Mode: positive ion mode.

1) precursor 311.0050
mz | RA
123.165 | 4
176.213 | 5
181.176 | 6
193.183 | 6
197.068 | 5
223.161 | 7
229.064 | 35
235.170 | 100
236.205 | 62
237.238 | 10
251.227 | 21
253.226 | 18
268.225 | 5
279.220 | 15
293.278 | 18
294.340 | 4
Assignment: Tentative composition C7H14NaO8P2+. This ion alone may not settle the call. Much of the strong signal is not assigned to this ion. Elutes at 157 s.

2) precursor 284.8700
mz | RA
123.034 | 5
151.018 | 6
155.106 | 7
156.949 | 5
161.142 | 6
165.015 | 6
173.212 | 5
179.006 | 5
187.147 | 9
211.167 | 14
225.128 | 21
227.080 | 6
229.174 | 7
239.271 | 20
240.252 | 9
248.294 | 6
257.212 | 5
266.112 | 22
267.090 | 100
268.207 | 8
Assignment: Likely inorganic or metal-containing ion. A better scan would help confirm this. Elutes at 35 s.

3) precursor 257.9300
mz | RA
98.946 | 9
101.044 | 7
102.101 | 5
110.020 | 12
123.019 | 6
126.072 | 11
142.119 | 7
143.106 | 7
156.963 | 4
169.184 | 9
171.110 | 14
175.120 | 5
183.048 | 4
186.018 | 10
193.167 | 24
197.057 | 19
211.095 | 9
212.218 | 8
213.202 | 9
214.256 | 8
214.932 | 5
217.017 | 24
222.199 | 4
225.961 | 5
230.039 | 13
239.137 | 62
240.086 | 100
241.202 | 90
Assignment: No confident match or formula. Elutes at 128 s.

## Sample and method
Organism: Homo sapiens
Acquired on: LTQ Velos ETD
Method: LC-MS/MS lipidomics, positive mode
Material: cerebrospinal fluid
Clinical group: undiagnosed disease patient or relative
Title: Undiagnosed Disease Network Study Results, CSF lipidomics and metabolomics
